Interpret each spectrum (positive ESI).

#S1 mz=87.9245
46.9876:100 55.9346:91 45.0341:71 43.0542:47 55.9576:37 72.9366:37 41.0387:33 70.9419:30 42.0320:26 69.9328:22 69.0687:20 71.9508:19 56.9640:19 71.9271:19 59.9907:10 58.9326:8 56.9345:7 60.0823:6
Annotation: Likely inorganic or metal-containing ion.

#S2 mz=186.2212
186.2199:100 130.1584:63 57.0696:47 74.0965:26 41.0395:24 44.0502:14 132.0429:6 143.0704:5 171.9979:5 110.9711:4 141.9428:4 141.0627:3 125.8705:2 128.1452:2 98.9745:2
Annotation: Neutral losses: C4H8 to 130.1584. Ion formula probably C12H28N+. This spectrum alone may not be enough to confirm it.

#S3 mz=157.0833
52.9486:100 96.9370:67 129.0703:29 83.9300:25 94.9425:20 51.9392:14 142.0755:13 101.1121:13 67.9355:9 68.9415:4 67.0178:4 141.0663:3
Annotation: Likely inorganic or metal-containing ion.

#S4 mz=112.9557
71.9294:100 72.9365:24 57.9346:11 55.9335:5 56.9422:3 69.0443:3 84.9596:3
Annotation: Likely inorganic or metal-containing ion.

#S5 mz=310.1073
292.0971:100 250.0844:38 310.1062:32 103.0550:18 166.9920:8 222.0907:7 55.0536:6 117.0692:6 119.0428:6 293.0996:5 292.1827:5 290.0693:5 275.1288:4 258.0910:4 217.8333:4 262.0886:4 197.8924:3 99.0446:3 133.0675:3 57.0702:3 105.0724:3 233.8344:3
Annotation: Neutral losses: H2O to 292.0971. Assigned ions: 292.0971 C18H14NO3+, 222.0907 C15H12NO+, 55.0536 C4H7+. Ion C18H16NO4+, likely [M+H]+ of C18H15NO4; structure open.
Possible structures for C18H15NO4 [M+H]+ (probability): 0.19 O=C(O)CCc1nc(-c2ccc(O)cc2)c(-c2ccccc2)o1; 0.81 other

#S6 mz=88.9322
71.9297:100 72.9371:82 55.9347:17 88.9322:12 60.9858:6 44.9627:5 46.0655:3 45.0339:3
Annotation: Likely inorganic or metal-containing ion.

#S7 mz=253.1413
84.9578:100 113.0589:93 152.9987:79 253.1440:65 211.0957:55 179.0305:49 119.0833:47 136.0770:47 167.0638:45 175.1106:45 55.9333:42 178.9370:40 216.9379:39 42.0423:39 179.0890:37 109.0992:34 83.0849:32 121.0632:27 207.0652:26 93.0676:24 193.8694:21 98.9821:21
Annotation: Small ions: 83.0849 C6H11+.

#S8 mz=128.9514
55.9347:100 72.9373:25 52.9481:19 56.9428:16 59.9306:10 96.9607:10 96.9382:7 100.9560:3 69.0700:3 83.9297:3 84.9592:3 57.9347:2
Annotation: Likely inorganic or metal-containing ion.

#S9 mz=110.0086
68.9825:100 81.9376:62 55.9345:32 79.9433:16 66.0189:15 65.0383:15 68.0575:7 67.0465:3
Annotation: Likely inorganic or metal-containing ion.

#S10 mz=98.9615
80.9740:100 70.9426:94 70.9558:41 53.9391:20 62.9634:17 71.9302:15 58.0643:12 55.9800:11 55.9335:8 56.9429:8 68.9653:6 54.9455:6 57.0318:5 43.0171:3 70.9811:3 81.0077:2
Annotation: Likely inorganic or metal-containing ion.

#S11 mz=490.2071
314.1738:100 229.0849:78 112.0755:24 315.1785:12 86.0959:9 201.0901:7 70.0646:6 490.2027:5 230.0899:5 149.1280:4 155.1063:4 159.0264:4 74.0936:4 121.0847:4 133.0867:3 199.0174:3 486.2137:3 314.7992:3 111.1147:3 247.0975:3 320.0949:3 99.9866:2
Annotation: Neutral losses: C6H8O6 to 314.1738. Ion C25H32NO9+, likely [M+H]+ of C25H31NO9; structure open.
Possible structures for C25H31NO9 [M+H]+ (probability): 0.15 COc1cc(C=CC=CC=CC(=O)N2CCCCC2)ccc1OC1OC(C(=O)O)C(O)C(O)C1O (in silico); 0.85 other

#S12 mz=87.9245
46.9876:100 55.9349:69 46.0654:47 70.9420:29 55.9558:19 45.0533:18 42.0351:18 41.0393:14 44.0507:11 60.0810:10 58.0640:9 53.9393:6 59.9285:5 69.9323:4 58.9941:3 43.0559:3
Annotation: No confident match or formula.

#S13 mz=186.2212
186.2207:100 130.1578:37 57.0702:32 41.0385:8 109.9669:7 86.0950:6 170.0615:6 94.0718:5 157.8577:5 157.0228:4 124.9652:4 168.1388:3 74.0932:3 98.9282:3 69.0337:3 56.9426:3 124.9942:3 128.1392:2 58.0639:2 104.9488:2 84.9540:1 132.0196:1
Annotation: Neutral losses: C4H8 to 130.1578. Ion formula probably C12H28N+. This spectrum alone may not be enough to confirm it.

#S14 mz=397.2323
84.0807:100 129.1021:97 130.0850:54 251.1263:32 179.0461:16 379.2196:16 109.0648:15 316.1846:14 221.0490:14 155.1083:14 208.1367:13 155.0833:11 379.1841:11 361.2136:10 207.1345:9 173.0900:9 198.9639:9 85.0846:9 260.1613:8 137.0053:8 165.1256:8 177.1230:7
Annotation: Tentative formulas, best first: C19H30N6NaO2+ (65% of fragment height). If right, neutral C19H30N6O2, [M+Na]+. Under C19H30N6NaO2+: assigned ions: 251.1263 C13H16N4Na+, 130.0850 C6H12NO2+, 129.1021 C6H13N2O+, 84.0807 C5H10N+.

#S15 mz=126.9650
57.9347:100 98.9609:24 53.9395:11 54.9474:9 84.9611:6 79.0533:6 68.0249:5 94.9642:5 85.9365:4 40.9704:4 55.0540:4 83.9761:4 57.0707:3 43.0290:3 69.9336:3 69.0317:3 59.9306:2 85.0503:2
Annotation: Likely inorganic or metal-containing ion.

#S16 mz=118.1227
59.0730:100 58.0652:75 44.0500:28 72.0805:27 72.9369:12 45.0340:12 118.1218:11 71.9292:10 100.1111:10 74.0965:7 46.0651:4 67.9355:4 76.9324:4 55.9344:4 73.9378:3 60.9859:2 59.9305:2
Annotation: Neutral losses: H2O to 100.1111, C2H6O to 72.0805. [M+H]+ of C6H15NO, probably N,N-Diethylethanolamine, CCN(CC)CCO. Likely class: Organonitrogen compounds.
Possible structures for C6H15NO [M+H]+ (probability): 0.79 N,N-Diethylethanolamine, CCN(CC)CCO; 0.21 other

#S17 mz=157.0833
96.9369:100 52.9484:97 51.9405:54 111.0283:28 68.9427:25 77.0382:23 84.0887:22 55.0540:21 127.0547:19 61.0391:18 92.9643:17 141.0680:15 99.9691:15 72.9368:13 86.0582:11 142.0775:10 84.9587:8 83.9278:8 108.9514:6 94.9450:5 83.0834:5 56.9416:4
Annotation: Unassigned.

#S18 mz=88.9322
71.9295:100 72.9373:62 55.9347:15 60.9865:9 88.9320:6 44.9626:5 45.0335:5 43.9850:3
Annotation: Likely inorganic or metal-containing ion.

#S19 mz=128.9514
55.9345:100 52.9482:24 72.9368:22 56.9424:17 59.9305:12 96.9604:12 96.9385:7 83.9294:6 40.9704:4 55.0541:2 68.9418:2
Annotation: Likely inorganic or metal-containing ion.

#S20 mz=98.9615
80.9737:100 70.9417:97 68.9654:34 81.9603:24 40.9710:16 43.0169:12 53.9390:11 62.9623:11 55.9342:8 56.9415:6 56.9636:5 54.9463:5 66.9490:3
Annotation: Likely inorganic or metal-containing ion.

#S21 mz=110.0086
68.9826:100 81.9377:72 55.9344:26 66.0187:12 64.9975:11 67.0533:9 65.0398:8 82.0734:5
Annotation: Likely inorganic or metal-containing ion.

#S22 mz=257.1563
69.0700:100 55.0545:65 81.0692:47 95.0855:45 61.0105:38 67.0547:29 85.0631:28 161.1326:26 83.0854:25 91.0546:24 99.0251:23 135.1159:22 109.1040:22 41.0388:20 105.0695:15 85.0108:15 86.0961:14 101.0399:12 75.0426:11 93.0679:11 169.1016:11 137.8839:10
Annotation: Small ions: 81.0692 C6H9+, 69.0700 C5H9+, 55.0545 C4H7+.

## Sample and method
Organism or sample type: Homo sapiens
Acquired on: 6545 Q-TOF LC/MS
Dataset: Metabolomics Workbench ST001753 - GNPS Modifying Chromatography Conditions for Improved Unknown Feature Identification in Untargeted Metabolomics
